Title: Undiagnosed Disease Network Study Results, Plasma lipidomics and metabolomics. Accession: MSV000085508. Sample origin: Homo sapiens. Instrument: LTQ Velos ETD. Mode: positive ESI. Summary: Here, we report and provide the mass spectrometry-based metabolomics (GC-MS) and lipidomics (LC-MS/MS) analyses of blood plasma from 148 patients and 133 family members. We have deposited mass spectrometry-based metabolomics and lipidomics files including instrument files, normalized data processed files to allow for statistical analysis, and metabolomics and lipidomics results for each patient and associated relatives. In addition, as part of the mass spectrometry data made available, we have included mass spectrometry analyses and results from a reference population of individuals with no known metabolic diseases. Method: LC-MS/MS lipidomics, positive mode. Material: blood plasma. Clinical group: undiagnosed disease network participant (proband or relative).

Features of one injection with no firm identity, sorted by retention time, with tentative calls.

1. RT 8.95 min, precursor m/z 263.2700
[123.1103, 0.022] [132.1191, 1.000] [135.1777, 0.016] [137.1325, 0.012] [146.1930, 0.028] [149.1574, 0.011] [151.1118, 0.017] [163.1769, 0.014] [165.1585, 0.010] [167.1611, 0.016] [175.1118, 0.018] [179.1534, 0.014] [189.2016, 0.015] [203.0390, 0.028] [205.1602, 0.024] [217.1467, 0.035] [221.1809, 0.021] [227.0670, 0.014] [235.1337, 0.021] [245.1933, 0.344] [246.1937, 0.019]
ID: Best ion formula, uncertain: C14H35N2O2+. A better scan would help confirm this. Some main peaks are unassigned, so the spectrum may be mixed.

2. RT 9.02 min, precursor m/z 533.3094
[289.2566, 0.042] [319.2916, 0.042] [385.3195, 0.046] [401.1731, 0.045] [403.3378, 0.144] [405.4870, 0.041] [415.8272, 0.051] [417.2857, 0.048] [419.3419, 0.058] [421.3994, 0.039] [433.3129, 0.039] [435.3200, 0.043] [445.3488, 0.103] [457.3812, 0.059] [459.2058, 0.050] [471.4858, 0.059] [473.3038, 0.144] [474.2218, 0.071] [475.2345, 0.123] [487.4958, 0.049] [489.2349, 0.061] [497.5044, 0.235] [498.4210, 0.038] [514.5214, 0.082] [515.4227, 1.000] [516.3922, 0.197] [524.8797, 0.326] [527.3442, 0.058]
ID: Best ion formula, uncertain: C30H45O8+. A better scan would help confirm this.

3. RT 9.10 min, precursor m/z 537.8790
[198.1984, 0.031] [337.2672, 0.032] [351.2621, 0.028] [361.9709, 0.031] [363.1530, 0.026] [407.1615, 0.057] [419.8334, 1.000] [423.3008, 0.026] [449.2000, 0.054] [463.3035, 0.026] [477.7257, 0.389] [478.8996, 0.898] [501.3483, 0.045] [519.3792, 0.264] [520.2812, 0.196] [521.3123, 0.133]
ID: Likely inorganic or metal-containing ion. A better scan would help confirm this.

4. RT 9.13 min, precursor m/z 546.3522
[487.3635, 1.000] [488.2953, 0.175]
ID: Ion formula C26H54NNaO7P+; adduct and structure open. A better scan would help confirm this.

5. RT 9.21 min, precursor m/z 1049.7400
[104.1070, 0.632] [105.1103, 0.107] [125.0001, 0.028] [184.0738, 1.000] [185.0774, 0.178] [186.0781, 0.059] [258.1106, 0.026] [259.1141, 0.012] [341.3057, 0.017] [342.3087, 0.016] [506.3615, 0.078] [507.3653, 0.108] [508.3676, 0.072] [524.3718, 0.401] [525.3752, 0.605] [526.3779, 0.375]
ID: Ion formula C52H109N2O14P2+; adduct and structure open. The selected precursor is its M+2 isotope peak.

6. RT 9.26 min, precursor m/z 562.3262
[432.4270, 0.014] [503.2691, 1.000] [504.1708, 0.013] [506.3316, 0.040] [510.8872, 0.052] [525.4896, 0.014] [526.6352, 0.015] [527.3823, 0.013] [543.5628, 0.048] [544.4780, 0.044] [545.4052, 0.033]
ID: Ion formula C26H54KNO7P+; adduct and structure open. A better scan would help confirm this. Some main peaks are unassigned, so the spectrum may be mixed.

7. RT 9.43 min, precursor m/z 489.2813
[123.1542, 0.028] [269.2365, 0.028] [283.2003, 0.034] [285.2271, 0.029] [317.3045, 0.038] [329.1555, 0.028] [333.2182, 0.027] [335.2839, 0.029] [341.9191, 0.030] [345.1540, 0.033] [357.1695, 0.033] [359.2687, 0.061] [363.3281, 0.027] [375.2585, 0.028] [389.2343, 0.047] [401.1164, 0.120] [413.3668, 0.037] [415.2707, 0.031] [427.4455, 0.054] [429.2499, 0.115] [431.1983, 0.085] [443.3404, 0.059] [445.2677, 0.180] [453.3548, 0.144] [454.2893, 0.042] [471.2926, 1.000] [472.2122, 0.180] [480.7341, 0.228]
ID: Best ion formula, uncertain: C26H42NaO7+. A better scan would help confirm this.

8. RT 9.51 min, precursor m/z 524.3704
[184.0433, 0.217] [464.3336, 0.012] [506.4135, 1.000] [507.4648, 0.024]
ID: Ion formula C26H55NO7P+; adduct and structure open. Some main peaks are unassigned, so the spectrum may be mixed.
